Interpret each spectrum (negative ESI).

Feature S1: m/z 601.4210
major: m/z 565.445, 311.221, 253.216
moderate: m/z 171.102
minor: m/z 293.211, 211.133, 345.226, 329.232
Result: Best ion formula, uncertain: C34H62ClO6-. Confidence 0.54. RT = 3.2 min CE 35.
Peak formulas, by exact mass: 171.102 C9H15O3- | 211.133 C12H19O3- | 253.216 C16H29O2- | 293.211 C18H29O3- | 311.221 C18H31O4- | 329.232 C18H33O5- | 345.226 C18H33O6- | 565.445 C34H61O6- loss of HCl

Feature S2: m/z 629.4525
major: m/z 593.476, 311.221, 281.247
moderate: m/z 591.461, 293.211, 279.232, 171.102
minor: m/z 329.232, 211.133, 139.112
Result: Best ion formula, uncertain: C36H66ClO6-. Confidence 0.64. RT = 3.2 min CE 35.
Peak formulas, by exact mass: 139.112 C9H15O- | 171.102 C9H15O3- | 211.133 C12H19O3- | 279.232 C18H31O2- | 281.247 C18H33O2- | 293.211 C18H29O3- | 311.221 C18H31O4- | 329.232 C18H33O5- | 593.476 C36H65O6- loss of HCl

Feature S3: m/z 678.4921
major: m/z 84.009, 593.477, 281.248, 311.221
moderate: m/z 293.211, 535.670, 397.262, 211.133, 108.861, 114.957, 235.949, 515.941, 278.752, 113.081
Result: Formula: undetermined. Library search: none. RT = 3.2 min CE 35.

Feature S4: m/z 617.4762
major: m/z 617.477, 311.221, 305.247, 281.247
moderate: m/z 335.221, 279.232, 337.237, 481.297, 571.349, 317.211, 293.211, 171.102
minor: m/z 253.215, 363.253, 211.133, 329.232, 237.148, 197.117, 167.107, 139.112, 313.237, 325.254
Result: Ion C38H65O6-, likely [M+CH3COO]- of C36H62O4; structure open. This ion alone may not settle the call. Confidence 0.76. RT = 3.3 min CE 35.
Peak formulas, by exact mass: 139.112 C9H15O- | 167.107 C10H15O2- | 171.102 C9H15O3- | 197.117 C11H17O3- | 211.133 C12H19O3- | 237.148 C14H21O3- | 253.215 C16H29O2- | 279.232 C18H31O2- | 281.247 C18H33O2- | 293.211 C18H29O3- | 305.247 C20H33O2- | 311.221 C18H31O4- | 313.237 C18H33O4- | 317.211 C20H29O3- | 325.254 C23H33O- | 329.232 C18H33O5- | 335.221 C20H31O4- | 337.237 C20H33O4- | 363.253 C22H35O4- | 617.477 C38H65O6- (precursor)

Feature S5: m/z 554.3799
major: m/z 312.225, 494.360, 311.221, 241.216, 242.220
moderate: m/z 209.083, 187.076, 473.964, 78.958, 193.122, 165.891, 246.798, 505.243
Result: Composition C27H57NO8P-; not identified further. Likely class: Glycerophospholipids. This scan alone may not settle the call. Confidence 0.96. The spectrum may be mixed. RT = 3.2 min CE 35.
Peak formulas, by exact mass: 78.958 O3P- | 187.076 C12H11O2- | 193.122 C12H17O2- | 241.216 C15H29O2- | 494.360 C25H53NO6P- loss of C2H4O2

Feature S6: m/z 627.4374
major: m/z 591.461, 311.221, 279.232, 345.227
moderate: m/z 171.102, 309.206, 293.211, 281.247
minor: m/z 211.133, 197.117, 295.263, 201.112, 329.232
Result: Best ion formula, uncertain: C36H64ClO6-. This ion alone may not settle the call. Confidence 0.51. RT = 3.2 min CE 35.
Peak formulas, by exact mass: 171.102 C9H15O3- | 197.117 C11H17O3- | 201.112 C10H17O4- | 211.133 C12H19O3- | 279.232 C18H31O2- | 281.247 C18H33O2- | 293.211 C18H29O3- | 295.263 C19H35O2- | 309.206 C18H29O4- | 311.221 C18H31O4- | 329.232 C18H33O5- | 345.227 C18H33O6- | 591.461 C36H63O6- loss of HCl

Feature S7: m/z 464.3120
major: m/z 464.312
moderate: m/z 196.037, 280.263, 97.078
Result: A weak lead: LPE O-18:1, C23H48NO6P, [M-H]-. This scan alone may not settle the call. Confidence 0.58. RT = 3.2 min CE 35.
Peak formulas, by exact mass: 196.037 C5H11NO5P- | 280.263 C18H34NO- | 464.312 C23H47NO6P- (precursor)

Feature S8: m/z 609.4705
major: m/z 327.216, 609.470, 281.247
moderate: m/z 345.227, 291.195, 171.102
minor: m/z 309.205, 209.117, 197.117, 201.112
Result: Best ion formula, uncertain: C36H65O7-. Confidence 0.81. RT = 3.1 min CE 35.
Peak formulas, by exact mass: 171.102 C9H15O3- | 197.117 C11H17O3- | 201.112 C10H17O4- | 209.117 C12H17O3- | 281.247 C18H33O2- | 291.195 C18H27O3- | 309.205 C18H29O4- | 327.216 C18H31O5- | 345.227 C18H33O6- | 609.470 C36H65O7- (precursor)

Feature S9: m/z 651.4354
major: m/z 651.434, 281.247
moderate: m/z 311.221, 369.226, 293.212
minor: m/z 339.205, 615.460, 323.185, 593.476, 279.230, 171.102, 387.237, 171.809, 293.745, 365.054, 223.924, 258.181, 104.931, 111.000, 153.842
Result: Losses from the precursor: HCl to 615.460. Ranked ion formulas (unconfirmed): C38H64ClO6- (score 0.16, explains 67%). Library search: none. RT = 3.2 min CE 35.

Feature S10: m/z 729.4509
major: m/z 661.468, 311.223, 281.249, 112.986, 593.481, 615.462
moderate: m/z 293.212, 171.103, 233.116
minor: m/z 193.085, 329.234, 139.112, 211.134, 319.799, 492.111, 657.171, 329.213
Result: Ranked ion formulas (unconfirmed): C37H65N2O12- (score 0.11, explains 79%). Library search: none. RT = 3.2 min CE 35.

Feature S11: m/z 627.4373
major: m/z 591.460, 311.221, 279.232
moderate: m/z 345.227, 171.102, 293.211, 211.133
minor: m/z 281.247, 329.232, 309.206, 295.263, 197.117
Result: Best ion formula, uncertain: C36H64ClO6-. This ion alone may not settle the call. Confidence 0.74. RT = 3.2 min CE 35.
Peak formulas, by exact mass: 171.102 C9H15O3- | 197.117 C11H17O3- | 211.133 C12H19O3- | 279.232 C18H31O2- | 281.247 C18H33O2- | 293.211 C18H29O3- | 295.263 C19H35O2- | 309.206 C18H29O4- | 311.221 C18H31O4- | 329.232 C18H33O5- | 345.227 C18H33O6- | 591.460 C36H63O6- loss of HCl

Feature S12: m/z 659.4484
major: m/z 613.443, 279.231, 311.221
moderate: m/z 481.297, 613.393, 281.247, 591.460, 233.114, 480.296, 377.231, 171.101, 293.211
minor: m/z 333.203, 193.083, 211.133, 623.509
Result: Losses from the precursor: CH2O2 to 613.443. Ranked ion formulas (unconfirmed): C34H63N2O10- (score 0.35, explains 95%). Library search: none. RT = 3.2 min CE 35.

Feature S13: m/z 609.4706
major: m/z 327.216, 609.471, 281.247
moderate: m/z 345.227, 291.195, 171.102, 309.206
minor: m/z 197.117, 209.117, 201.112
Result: Best ion formula, uncertain: C36H65O7-. Confidence 0.81. RT = 3.2 min CE 35.
Peak formulas, by exact mass: 171.102 C9H15O3- | 197.117 C11H17O3- | 201.112 C10H17O4- | 209.117 C12H17O3- | 281.247 C18H33O2- | 291.195 C18H27O3- | 309.206 C18H29O4- | 327.216 C18H31O5- | 345.227 C18H33O6- | 609.471 C36H65O7- (precursor)

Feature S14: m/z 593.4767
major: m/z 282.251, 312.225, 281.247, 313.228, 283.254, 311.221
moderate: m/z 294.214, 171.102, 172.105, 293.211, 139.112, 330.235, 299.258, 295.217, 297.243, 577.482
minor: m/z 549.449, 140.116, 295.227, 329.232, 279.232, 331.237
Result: Ion C36H65O6-, likely [M-H]- of C36H66O6; structure open. Some main peaks are unassigned, so the spectrum may be mixed. RT = 3.1 min CE 35.

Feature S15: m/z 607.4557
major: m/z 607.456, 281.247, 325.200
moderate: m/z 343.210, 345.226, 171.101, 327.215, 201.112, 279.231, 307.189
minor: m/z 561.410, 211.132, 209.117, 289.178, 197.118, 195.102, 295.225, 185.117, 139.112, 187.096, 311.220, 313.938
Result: Best ion formula, uncertain: C36H63O7-. Confidence 0.58. RT = 3.1 min CE 35.
Peak formulas, by exact mass: 139.112 C9H15O- | 171.101 C9H15O3- | 185.117 C10H17O3- | 187.096 C9H15O4- | 195.102 C11H15O3- | 197.118 C11H17O3- | 201.112 C10H17O4- | 209.117 C12H17O3- | 211.132 C12H19O3- | 279.231 C18H31O2- | 281.247 C18H33O2- | 289.178 C18H25O3- | 295.225 C18H31O3- | 307.189 C18H27O4- | 311.220 C18H31O4- | 325.200 C18H29O5- | 327.215 C18H31O5- | 343.210 C18H31O6- | 345.226 C18H33O6- | 561.410 C34H57O6- loss of C2H6O | 607.456 C36H63O7- (precursor)

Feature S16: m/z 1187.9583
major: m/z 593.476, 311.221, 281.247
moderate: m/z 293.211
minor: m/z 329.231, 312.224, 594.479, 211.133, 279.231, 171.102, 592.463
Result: Composition C72H131O12-; not identified further. Likely class: Fatty Acyls. This ion alone may not settle the call. Confidence 0.98. RT = 3.2 min CE 35.
Peak formulas, by exact mass: 171.102 C9H15O3- | 211.133 C12H19O3- | 279.231 C18H31O2- | 281.247 C18H33O2- | 293.211 C18H29O3- | 311.221 C18H31O4- | 329.231 C18H33O5-

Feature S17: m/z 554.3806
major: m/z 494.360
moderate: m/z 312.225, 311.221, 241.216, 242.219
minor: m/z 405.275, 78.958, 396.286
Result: A weak lead: LPC O-18:0, C26H56NO6P, [M+HCOO]-. This scan alone may not settle the call. Confidence 0.57. RT = 3.1 min CE 35.
Peak formulas, by exact mass: 78.958 O3P- | 241.216 C15H29O2- | 396.286 C19H43NO5P- | 405.275 C21H42O5P- | 494.360 C25H53NO6P- loss of C2H4O2

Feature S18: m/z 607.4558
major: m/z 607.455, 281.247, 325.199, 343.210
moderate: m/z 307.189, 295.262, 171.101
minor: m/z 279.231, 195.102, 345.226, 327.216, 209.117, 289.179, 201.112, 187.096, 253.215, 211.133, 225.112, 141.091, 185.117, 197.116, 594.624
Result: Best ion formula, uncertain: C36H63O7-. Confidence 0.58. RT = 3.2 min CE 35.
Peak formulas, by exact mass: 141.091 C8H13O2- | 171.101 C9H15O3- | 185.117 C10H17O3- | 187.096 C9H15O4- | 195.102 C11H15O3- | 197.116 C11H17O3- | 201.112 C10H17O4- | 209.117 C12H17O3- | 211.133 C12H19O3- | 225.112 C12H17O4- | 253.215 C16H29O2- | 279.231 C18H31O2- | 281.247 C18H33O2- | 289.179 C18H25O3- | 295.262 C19H35O2- | 307.189 C18H27O4- | 325.199 C18H29O5- | 327.216 C18H31O5- | 343.210 C18H31O6- | 345.226 C18H33O6- | 607.455 C36H63O7- (precursor)

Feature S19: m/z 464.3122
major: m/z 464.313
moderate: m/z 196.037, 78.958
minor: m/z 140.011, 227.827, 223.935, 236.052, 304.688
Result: Best ion formula, uncertain: C23H47NO6P-. Confidence 0.52. RT = 3.1 min CE 35.
Peak formulas, by exact mass: 78.958 O3P- | 140.011 C2H7NO4P- | 196.037 C5H11NO5P- | 464.313 C23H47NO6P- (precursor)

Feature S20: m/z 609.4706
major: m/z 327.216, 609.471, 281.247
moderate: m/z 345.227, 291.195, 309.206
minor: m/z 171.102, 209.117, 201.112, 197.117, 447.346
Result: Best ion formula, uncertain: C36H65O7-. Confidence 0.81. RT = 3.3 min CE 35.
Peak formulas, by exact mass: 171.102 C9H15O3- | 197.117 C11H17O3- | 201.112 C10H17O4- | 209.117 C12H17O3- | 281.247 C18H33O2- | 291.195 C18H27O3- | 309.206 C18H29O4- | 327.216 C18H31O5- | 345.227 C18H33O6- | 447.346 C28H47O4- | 609.471 C36H65O7- (precursor)

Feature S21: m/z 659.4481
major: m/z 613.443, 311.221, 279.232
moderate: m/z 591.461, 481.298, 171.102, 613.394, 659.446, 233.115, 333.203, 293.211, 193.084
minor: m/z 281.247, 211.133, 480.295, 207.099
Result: Losses from the precursor: CH2O2 to 613.443. Ranked ion formulas (unconfirmed): C34H63N2O10- (score 0.40, explains 95%). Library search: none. RT = 3.1 min CE 35.

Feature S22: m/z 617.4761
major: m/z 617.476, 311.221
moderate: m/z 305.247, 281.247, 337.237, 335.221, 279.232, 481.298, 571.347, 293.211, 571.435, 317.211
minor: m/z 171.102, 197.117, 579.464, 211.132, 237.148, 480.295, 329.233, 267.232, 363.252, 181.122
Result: Ion C38H65O6-, likely [M+CH3COO]- of C36H62O4; structure open. Likely class: Fatty Acyls. This ion alone may not settle the call. Confidence 0.84. RT = 3.2 min CE 35.
Peak formulas, by exact mass: 171.102 C9H15O3- | 181.122 C11H17O2- | 197.117 C11H17O3- | 211.132 C12H19O3- | 237.148 C14H21O3- | 267.232 C17H31O2- | 279.232 C18H31O2- | 281.247 C18H33O2- | 293.211 C18H29O3- | 305.247 C20H33O2- | 311.221 C18H31O4- | 317.211 C20H29O3- | 329.233 C18H33O5- | 335.221 C20H31O4- | 337.237 C20H33O4- | 363.252 C22H35O4- | 571.435 C36H59O5- loss of C2H6O | 579.464 C35H63O6- loss of C3H2 | 617.476 C38H65O6- (precursor)

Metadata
Organism: Homo sapiens
Acquired on: Obitrap ID-X Tribrid
This injection: method: HILIC, negative ESI, metabolomics; material: tibial bone; clinical group: deceased body donor; decomposition stage: Skeletonised; time: 872 days post-mortem
Project: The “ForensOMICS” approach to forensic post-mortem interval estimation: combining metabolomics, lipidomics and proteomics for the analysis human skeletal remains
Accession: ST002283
